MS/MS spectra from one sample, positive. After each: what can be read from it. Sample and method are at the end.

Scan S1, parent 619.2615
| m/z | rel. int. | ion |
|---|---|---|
| 163.0748 | 16 |  |
| 185.1141 | 19 | C8H18NaO3+ |
| 206.0907 | 20 |  |
| 278.1570 | 17 |  |
| 291.0992 | 17 |  |
| 307.1540 | 28 |  |
| 308.1523 | 16 |  |
| 311.1566 | 19 |  |
| 337.0953 | 22 |  |
| 359.1274 | 16 | C14H24NaO9+ |
| 365.1316 | 33 | C11H25O13+ |
| 393.9442 | 16 |  |
| 423.1795 | 16 |  |
| 437.6606 | 22 |  |
| 473.1872 | 29 |  |
| 584.2064 | 21 |  |
| 603.2064 | 17 |  |
| 619.2552 | 100 | C26H44NaO15+ (precursor) |
Identity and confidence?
C26H44NaO15+; most likely C26H44O15 as [M+Na]+. No structure assigned. This ion alone may not settle the call. tR 168 s.

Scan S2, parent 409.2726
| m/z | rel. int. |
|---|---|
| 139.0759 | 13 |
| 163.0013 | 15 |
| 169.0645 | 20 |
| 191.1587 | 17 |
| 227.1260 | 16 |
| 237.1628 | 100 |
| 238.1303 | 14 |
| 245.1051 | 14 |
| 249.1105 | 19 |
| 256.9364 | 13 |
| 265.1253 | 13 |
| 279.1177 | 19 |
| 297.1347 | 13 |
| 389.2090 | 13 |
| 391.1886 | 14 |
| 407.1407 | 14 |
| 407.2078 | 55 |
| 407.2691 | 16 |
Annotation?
Best ion formula, uncertain: C27H37O3+. Some main peaks are unassigned, so the spectrum may be mixed. tR 220 s.

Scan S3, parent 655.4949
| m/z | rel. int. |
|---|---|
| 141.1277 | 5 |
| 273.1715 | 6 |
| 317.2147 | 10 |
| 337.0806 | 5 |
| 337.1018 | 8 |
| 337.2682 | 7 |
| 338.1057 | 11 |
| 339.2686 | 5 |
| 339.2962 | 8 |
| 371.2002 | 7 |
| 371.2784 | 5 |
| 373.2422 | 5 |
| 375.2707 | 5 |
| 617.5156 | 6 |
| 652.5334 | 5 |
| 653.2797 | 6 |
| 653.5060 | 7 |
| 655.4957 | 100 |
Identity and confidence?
Best ion formula, uncertain: C39H68NaO6+. This ion alone may not settle the call. tR 562 s.

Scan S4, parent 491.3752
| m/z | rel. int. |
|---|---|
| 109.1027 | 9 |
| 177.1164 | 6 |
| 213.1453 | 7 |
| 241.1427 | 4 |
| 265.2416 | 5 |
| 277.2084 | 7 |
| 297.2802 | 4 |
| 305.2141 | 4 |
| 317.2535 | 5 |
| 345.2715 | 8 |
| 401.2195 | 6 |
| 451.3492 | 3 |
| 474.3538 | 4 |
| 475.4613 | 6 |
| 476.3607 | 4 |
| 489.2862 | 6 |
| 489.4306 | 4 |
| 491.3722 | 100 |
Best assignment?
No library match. Formula: undetermined. Losses from the precursor: NH3 to 474.3538. Small ions: 109.1027 C8H13+. tR 532 s.

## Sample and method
Organism: Homo sapiens
Mass spectrometer: maXis
Study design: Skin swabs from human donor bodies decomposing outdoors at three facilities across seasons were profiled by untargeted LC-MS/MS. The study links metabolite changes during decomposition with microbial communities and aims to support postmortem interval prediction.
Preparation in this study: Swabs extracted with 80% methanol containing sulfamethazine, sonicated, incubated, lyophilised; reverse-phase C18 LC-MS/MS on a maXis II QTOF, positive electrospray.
Material: skin swab
Clinical group: deceased
Method: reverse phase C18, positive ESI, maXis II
Extract: 80% methanol
Treatment: decomposition of donor body outdoors
Data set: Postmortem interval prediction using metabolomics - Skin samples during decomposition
